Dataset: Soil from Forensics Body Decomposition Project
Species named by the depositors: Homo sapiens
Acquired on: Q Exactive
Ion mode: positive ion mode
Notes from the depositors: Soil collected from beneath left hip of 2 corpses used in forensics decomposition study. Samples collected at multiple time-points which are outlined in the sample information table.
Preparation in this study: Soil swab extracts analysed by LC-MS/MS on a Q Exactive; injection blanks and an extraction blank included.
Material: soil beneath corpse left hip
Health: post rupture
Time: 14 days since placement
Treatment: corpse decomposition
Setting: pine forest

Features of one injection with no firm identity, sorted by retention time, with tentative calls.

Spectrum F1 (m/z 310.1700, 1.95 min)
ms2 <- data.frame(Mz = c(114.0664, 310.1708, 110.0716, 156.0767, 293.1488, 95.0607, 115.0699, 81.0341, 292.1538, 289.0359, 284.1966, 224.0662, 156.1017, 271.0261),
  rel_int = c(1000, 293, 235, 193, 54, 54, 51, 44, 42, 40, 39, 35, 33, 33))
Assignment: Fragments with one fitting formula: 114.0664 C4H8N3O+, 110.0716 C5H8N3+, 95.0607 C5H7N2+. Often a marker: 110.0716 (histidine immonium); isomers are possible. No formula scored well. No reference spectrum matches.

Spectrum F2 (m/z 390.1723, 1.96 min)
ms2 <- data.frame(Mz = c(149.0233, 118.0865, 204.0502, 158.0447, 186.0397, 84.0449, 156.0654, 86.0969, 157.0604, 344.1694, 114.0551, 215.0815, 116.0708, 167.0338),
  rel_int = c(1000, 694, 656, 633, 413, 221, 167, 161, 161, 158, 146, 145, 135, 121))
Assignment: Fragments with one fitting formula: 157.0604 C6H9N2O3+, 118.0865 C5H12NO2+, 116.0708 C5H10NO2+, 114.0551 C5H8NO2+, 86.0969 C5H12N+, 84.0449 C4H6NO+. Often a marker: 86.0969 (leucine or isoleucine immonium), 84.0449 (glutamate or glutamine fragment); isomers are possible. No formula scored well. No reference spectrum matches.

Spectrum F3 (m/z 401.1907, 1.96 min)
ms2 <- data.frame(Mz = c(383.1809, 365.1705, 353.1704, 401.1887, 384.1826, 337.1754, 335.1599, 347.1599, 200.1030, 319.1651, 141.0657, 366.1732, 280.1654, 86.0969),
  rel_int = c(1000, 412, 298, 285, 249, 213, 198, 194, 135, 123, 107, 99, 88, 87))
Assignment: Mass differences fit H2O to 383.1809, 2 H2O to 365.1705, 3 H2O to 347.1599, CH2O2 + H2O to 337.1754. Tentative formulas, best first: C18H29N2O8+ 0.59. If right, neutral C18H28N2O8, [M+H]+. Assuming C18H29N2O8+: fragments: 383.1809 C18H27N2O7+, 365.1705 C18H25N2O6+, 353.1704 C17H25N2O6+, 347.1599 C18H23N2O5+, 337.1754 C17H25N2O5+, 335.1599 C17H23N2O5+, 319.1651 C17H23N2O4+, 141.0657 C6H9N2O2+, 86.0969 C5H12N+. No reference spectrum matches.

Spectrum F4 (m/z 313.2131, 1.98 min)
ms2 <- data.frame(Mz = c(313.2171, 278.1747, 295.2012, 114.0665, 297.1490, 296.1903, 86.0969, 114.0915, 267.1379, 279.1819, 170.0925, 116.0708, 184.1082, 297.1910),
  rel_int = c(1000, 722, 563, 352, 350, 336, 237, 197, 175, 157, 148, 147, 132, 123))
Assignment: Fragments with one fitting formula: 116.0708 C5H10NO2+, 114.0915 C6H12NO+, 86.0969 C5H12N+. Often a marker: 86.0969 (leucine or isoleucine immonium); isomers are possible. No formula scored well. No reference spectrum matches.

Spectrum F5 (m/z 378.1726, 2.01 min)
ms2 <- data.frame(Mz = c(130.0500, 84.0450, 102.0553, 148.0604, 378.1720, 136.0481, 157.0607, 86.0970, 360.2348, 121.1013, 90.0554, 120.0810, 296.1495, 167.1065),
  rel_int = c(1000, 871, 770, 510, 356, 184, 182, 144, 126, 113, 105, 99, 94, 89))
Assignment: Fragments with one fitting formula: 157.0607 C6H9N2O3+, 130.0500 C5H8NO3+, 120.0810 C8H10N+, 102.0553 C4H8NO2+, 90.0554 C3H8NO2+, 86.0970 C5H12N+, 84.0450 C4H6NO+. Often a marker: 84.0450 (glutamate or glutamine fragment); isomers are possible. No formula scored well. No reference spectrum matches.

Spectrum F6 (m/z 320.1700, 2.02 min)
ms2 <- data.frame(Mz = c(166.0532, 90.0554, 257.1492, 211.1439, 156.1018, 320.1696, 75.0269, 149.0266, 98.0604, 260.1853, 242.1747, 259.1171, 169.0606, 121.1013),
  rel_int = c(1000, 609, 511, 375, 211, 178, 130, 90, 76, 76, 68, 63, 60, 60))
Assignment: Best ion formula, uncertain: C14H26NO7+. A better scan would help confirm this.

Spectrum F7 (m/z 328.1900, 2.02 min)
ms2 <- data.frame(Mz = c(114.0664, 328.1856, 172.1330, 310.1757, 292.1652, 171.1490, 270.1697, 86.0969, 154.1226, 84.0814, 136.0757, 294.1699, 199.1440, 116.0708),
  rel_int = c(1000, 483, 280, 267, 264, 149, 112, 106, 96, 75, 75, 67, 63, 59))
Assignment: Fragments with one fitting formula: 136.0757 C8H10NO+, 116.0708 C5H10NO2+, 114.0664 C4H8N3O+, 86.0969 C5H12N+, 84.0814 C5H10N+. No formula scored well. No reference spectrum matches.

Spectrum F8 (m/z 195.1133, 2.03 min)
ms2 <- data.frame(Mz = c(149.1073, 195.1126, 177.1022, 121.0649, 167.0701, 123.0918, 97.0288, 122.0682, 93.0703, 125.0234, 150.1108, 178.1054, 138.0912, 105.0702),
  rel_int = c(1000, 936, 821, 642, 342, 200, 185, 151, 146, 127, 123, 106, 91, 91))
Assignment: Best ion formula, uncertain: C10H15N2O2+.
Fragment ions: 195.1126 C10H15N2O2+ precursor; 177.1022 C10H13N2O+ (loss of H2O); 149.1073 C9H13N2+ (loss of CH2O2); 138.0912 C8H12NO+ (loss of C2H3NO); 123.0918 C7H11N2+ (loss of C3H4O2); 121.0649 C8H9O+ (loss of C2H6N2O); 105.0702 C8H9+ (loss of C2H6N2O2); 97.0288 C5H5O2+ (loss of C5H10N2); 93.0703 C7H9+ (loss of C3H6N2O2)

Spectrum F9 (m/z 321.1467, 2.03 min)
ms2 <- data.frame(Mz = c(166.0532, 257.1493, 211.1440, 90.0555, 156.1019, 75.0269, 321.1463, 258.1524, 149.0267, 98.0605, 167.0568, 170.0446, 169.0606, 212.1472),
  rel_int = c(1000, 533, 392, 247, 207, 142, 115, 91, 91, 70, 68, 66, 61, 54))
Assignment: Tentative formulas, best first: C13H25N2O5S+ 0.56. If right, neutral C13H24N2O5S, [M+H]+. Assuming C13H25N2O5S+: assigned ions: 257.1493 C12H21N2O4+, 211.1440 C11H19N2O2+, 170.0446 C7H8NO4+, 169.0606 C7H9N2O3+, 166.0532 C5H12NO3S+, 156.1019 C8H14NO2+, 149.0267 C5H9O3S+, 98.0605 C5H8NO+, 90.0555 C3H8NO2+, 75.0269 C3H7S+. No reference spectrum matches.

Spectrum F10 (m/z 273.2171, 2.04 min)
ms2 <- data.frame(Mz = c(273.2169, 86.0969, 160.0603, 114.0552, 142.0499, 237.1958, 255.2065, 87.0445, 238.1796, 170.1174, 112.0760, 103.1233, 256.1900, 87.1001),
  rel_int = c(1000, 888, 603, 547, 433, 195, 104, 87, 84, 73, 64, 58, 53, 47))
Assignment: Likely formula C14H28N2O3 ([M+H]+, ion C14H29N2O3+).
Structure candidates for C14H28N2O3 [M+H]+, most likely first: NCCCCCNC(=O)CCCCCCCC(=O)O (in silico) (16%); something else (84%)
Fragment ions: 273.2169 C14H29N2O3+ precursor; 255.2065 C14H27N2O2+ (loss of H2O); 238.1796 C14H24NO2+ (loss of H2O + NH3); 237.1958 C14H25N2O+ (loss of 2 H2O); 170.1174 C9H16NO2+ (loss of C5H13NO); 142.0499 C6H8NO3+ (loss of C8H21N); 114.0552 C5H8NO2+ (loss of C9H21NO); 112.0760 C6H10NO+ (loss of C8H19NO2); 103.1233 C5H15N2+ (loss of C9H14O3); 87.0445 C4H7O2+ (loss of C10H22N2O); 86.0969 C5H12N+ (loss of C9H17NO3)

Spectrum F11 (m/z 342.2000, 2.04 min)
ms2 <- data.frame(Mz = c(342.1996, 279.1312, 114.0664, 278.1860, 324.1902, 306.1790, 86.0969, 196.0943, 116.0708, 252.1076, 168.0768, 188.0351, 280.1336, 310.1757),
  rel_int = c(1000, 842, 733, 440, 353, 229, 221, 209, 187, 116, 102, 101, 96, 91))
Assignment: Mass differences fit H2O to 324.1902, 2 H2O to 306.1790. Fragments with one fitting formula: 116.0708 C5H10NO2+, 114.0664 C4H8N3O+, 86.0969 C5H12N+. Often a marker: 86.0969 (leucine or isoleucine immonium); isomers are possible. No formula scored well. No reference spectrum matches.

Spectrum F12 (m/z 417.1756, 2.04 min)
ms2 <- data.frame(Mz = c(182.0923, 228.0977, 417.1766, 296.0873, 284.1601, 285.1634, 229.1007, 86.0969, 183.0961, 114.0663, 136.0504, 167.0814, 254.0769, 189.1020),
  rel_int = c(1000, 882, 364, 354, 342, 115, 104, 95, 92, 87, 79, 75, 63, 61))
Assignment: Fragments with one fitting formula: 114.0663 C4H8N3O+, 86.0969 C5H12N+. Tentative formulas, best first: C20H25N4O6+ 0.08. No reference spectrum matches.

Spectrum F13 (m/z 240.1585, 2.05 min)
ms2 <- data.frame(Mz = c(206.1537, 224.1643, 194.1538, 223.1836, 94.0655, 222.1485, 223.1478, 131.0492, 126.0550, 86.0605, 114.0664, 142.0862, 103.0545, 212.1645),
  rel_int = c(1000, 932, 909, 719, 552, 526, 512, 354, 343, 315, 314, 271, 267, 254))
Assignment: Mass differences fit H2O to 222.1485, CO to 212.1645, CH2O2 to 194.1538. Tentative formulas, best first: C13H22NO3+ 0.88. If right, neutral C13H21NO3, [M+H]+. Assuming C13H22NO3+: assigned ions: 222.1485 C13H20NO2+, 212.1645 C12H22NO2+, 194.1538 C12H20NO+, 142.0862 C7H12NO2+, 131.0492 C9H7O+, 126.0550 C6H8NO2+, 103.0545 C8H7+, 94.0655 C6H8N+, 86.0605 C4H8NO+. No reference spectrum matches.

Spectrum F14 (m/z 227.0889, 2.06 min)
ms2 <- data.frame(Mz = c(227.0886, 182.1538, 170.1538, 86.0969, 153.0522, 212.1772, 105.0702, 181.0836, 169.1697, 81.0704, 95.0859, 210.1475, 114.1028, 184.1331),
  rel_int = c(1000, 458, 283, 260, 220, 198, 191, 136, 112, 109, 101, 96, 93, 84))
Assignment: Mass differences fit CH2O2 to 181.0836. Fragments with one fitting formula: 114.1028 C5H12N3+, 95.0859 C7H11+, 81.0704 C6H9+. No formula scored well. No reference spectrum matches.

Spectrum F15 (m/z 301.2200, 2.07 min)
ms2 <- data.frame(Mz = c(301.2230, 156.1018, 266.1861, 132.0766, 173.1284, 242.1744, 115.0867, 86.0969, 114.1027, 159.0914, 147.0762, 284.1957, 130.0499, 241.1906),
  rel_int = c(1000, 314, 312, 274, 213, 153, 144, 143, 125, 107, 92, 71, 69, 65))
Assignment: Fragments with one fitting formula: 86.0969 C5H12N+. Often a marker: 86.0969 (leucine or isoleucine immonium); isomers are possible. No formula scored well. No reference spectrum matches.
